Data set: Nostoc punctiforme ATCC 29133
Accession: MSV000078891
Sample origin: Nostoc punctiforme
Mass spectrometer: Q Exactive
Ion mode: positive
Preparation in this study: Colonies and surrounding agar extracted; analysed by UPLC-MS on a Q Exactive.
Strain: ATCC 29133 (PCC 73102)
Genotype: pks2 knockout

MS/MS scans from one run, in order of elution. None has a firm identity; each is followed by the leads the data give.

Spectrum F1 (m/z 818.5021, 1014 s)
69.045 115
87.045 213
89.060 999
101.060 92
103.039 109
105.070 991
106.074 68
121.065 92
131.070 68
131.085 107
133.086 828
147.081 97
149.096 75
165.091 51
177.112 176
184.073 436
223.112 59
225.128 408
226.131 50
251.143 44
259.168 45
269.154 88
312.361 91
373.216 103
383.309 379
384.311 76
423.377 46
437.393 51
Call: Fragments with one fitting formula: 133.086 C6H13O3+, 131.085 C10H11+, 131.070 C6H11O3+, 105.070 C8H9+, 103.039 C4H7O3+, 101.060 C5H9O2+, 89.060 C4H9O2+, 87.045 C4H7O2+, 69.045 C3H5N2+. Possible markers: 133.086 (polyethylene glycol unit), 89.060 (polyethylene glycol unit). No confident formula. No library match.

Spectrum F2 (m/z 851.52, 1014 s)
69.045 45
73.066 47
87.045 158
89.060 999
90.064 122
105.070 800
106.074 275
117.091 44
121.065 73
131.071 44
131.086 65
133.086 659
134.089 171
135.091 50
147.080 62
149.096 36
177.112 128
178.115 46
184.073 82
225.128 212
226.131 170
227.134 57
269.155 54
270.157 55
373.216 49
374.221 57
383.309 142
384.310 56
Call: Fragments with one fitting formula: 133.086 C6H13O3+, 131.086 C10H11+, 121.065 C8H9O+, 105.070 C8H9+, 89.060 C4H9O2+, 87.045 C4H7O2+. Possible markers: 133.086 (polyethylene glycol unit), 89.060 (polyethylene glycol unit). No confident formula. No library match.

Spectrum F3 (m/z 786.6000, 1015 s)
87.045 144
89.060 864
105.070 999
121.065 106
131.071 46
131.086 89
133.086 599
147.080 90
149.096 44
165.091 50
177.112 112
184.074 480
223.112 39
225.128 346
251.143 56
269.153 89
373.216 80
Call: Fragments with one fitting formula: 133.086 C6H13O3+, 131.086 C10H11+, 121.065 C8H9O+, 105.070 C8H9+, 89.060 C4H9O2+, 87.045 C4H7O2+. Possible markers: 133.086 (polyethylene glycol unit), 89.060 (polyethylene glycol unit). No confident formula. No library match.

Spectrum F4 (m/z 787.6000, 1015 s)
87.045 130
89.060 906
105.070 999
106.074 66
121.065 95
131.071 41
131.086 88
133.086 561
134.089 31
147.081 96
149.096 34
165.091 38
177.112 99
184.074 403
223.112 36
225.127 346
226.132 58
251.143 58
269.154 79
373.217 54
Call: Fragments with one fitting formula: 133.086 C6H13O3+, 131.086 C10H11+, 121.065 C8H9O+, 105.070 C8H9+, 89.060 C4H9O2+, 87.045 C4H7O2+. Possible markers: 133.086 (polyethylene glycol unit), 89.060 (polyethylene glycol unit). No confident formula. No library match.

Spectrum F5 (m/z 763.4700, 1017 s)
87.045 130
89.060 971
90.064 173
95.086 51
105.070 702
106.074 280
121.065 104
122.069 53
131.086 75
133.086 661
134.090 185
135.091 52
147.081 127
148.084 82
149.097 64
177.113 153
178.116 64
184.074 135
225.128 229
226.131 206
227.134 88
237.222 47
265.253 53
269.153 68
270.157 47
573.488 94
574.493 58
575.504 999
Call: Fragments with one fitting formula: 149.097 C10H13O+, 133.086 C6H13O3+, 131.086 C10H11+, 121.065 C8H9O+, 105.070 C8H9+, 95.086 C7H11+, 89.060 C4H9O2+, 87.045 C4H7O2+. Possible markers: 133.086 (polyethylene glycol unit), 89.060 (polyethylene glycol unit). No confident formula. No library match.

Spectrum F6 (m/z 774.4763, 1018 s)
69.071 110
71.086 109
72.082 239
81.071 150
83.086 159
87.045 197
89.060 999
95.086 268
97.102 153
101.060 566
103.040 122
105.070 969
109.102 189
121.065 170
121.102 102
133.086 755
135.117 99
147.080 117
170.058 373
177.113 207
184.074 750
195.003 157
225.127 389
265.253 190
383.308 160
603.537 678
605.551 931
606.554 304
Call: Fragments with one fitting formula: 135.117 C10H15+, 133.086 C6H13O3+, 121.102 C9H13+, 121.065 C8H9O+, 109.102 C8H13+, 105.070 C8H9+, 103.040 C4H7O3+, 101.060 C5H9O2+, 97.102 C7H13+, 95.086 C7H11+, 89.060 C4H9O2+, 87.045 C4H7O2+, 83.086 C6H11+, 81.071 C6H9+, 72.082 C4H10N+, 71.086 C5H11+, 69.071 C5H9+. Possible markers: 133.086 (polyethylene glycol unit), 89.060 (polyethylene glycol unit). No confident formula. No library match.

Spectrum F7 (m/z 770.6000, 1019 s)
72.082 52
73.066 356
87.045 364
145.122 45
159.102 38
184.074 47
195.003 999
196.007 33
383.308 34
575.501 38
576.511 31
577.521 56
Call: Fragments with one fitting formula: 87.045 C4H7O2+, 73.066 C4H9O+, 72.082 C4H10N+. No confident formula. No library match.

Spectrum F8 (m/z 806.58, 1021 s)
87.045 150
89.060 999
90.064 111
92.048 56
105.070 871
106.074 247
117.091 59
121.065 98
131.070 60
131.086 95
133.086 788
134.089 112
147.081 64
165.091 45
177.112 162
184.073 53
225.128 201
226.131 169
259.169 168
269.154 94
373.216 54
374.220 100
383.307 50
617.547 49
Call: Fragments with one fitting formula: 133.086 C6H13O3+, 131.086 C10H11+, 131.070 C6H11O3+, 121.065 C8H9O+, 117.091 C6H13O2+, 105.070 C8H9+, 89.060 C4H9O2+, 87.045 C4H7O2+. Possible markers: 133.086 (polyethylene glycol unit), 89.060 (polyethylene glycol unit). No confident formula. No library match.

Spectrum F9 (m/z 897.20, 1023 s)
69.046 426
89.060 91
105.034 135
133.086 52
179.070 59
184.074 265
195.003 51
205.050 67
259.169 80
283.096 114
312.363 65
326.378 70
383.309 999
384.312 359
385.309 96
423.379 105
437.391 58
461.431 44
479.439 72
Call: Fragments with one fitting formula: 89.060 C4H9O2+, 69.046 C3H5N2+. No confident formula. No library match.

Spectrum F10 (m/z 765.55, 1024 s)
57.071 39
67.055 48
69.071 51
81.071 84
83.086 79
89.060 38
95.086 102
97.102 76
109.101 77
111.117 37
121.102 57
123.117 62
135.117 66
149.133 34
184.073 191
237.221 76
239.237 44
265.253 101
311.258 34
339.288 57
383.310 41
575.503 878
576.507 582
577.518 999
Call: Fragments with one fitting formula: 135.117 C10H15+, 123.117 C9H15+, 121.102 C9H13+, 109.101 C8H13+, 97.102 C7H13+, 95.086 C7H11+, 83.086 C6H11+, 81.071 C6H9+, 69.071 C5H9+. No confident formula. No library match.

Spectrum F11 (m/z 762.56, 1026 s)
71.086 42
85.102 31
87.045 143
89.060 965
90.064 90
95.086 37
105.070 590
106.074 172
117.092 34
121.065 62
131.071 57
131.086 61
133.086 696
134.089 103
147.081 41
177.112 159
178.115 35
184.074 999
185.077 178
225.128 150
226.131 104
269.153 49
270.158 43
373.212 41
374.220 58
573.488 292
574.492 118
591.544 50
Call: Fragments with one fitting formula: 133.086 C6H13O3+, 131.086 C10H11+, 131.071 C6H11O3+, 121.065 C8H9O+, 105.070 C8H9+, 89.060 C4H9O2+, 87.045 C4H7O2+. Possible markers: 133.086 (polyethylene glycol unit), 89.060 (polyethylene glycol unit). No confident formula. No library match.

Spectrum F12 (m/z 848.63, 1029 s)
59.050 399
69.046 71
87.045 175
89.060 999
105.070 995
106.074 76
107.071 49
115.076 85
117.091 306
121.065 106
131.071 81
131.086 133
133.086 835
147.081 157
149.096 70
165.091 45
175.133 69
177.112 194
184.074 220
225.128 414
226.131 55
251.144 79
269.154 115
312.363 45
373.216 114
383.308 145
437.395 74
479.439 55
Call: Fragments with one fitting formula: 133.086 C6H13O3+, 131.086 C10H11+, 131.071 C6H11O3+, 121.065 C8H9O+, 117.091 C6H13O2+, 115.076 C6H11O2+, 105.070 C8H9+, 89.060 C4H9O2+, 87.045 C4H7O2+, 69.046 C3H5N2+. Possible markers: 133.086 (polyethylene glycol unit), 89.060 (polyethylene glycol unit). No confident formula. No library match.

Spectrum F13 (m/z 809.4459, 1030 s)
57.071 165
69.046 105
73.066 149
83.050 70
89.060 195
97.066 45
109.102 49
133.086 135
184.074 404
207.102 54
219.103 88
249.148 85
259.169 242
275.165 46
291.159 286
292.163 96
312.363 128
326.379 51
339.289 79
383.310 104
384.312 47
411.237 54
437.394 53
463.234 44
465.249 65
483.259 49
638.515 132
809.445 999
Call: Fragments with one fitting formula: 133.086 C6H13O3+, 109.102 C8H13+, 97.066 C6H9O+, 89.060 C4H9O2+, 83.050 C5H7O+, 73.066 C4H9O+, 69.046 C3H5N2+, 57.071 C4H9+. Possible markers: 133.086 (polyethylene glycol unit), 89.060 (polyethylene glycol unit). No confident formula. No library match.

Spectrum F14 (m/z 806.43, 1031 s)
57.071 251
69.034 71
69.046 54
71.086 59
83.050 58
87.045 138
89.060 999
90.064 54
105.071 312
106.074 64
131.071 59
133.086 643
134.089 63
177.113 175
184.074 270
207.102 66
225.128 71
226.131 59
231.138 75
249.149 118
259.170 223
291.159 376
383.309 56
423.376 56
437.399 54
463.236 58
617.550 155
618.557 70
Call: Fragments with one fitting formula: 133.086 C6H13O3+, 131.071 C6H11O3+, 105.071 C8H9+, 89.060 C4H9O2+, 87.045 C4H7O2+, 83.050 C5H7O+, 71.086 C5H11+, 69.046 C3H5N2+, 69.034 C4H5O+. Possible markers: 133.086 (polyethylene glycol unit), 89.060 (polyethylene glycol unit). No confident formula. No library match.

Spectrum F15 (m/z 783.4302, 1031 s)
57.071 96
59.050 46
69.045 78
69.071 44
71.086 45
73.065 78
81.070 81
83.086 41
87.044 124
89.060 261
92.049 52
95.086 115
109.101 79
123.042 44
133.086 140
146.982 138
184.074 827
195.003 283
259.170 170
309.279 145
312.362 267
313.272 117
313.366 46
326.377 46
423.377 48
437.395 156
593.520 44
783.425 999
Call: Fragments with one fitting formula: 133.086 C6H13O3+, 109.101 C8H13+, 95.086 C7H11+, 89.060 C4H9O2+, 87.044 C4H7O2+, 81.070 C6H9+, 73.065 C4H9O+, 71.086 C5H11+, 69.071 C5H9+, 69.045 C3H5N2+, 59.050 C3H7O+, 57.071 C4H9+. Possible markers: 133.086 (polyethylene glycol unit), 89.060 (polyethylene glycol unit). No confident formula. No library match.

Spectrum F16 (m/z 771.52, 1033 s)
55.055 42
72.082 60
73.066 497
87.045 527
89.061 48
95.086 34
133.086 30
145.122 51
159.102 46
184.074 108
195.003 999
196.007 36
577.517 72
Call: Fragments with one fitting formula: 87.045 C4H7O2+, 73.066 C4H9O+, 72.082 C4H10N+. No confident formula. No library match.

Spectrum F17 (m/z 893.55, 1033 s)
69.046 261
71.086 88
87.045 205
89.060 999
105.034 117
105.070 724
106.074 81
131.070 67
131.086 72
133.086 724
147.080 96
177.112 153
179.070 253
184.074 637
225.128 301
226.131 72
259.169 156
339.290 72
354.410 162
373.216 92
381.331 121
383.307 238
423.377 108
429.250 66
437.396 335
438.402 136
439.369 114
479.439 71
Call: Fragments with one fitting formula: 133.086 C6H13O3+, 131.086 C10H11+, 105.070 C8H9+, 89.060 C4H9O2+, 87.045 C4H7O2+, 71.086 C5H11+, 69.046 C3H5N2+. Possible markers: 133.086 (polyethylene glycol unit), 89.060 (polyethylene glycol unit). No confident formula. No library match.

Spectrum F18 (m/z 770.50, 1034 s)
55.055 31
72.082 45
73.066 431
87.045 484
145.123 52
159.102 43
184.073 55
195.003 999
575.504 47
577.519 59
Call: Fragments with one fitting formula: 145.123 C8H17O2+, 87.045 C4H7O2+, 73.066 C4H9O+. No confident formula. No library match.

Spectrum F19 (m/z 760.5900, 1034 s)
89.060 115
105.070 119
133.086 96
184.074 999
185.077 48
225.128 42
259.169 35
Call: Fragments with one fitting formula: 133.086 C6H13O3+, 105.070 C8H9+, 89.060 C4H9O2+. No confident formula. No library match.
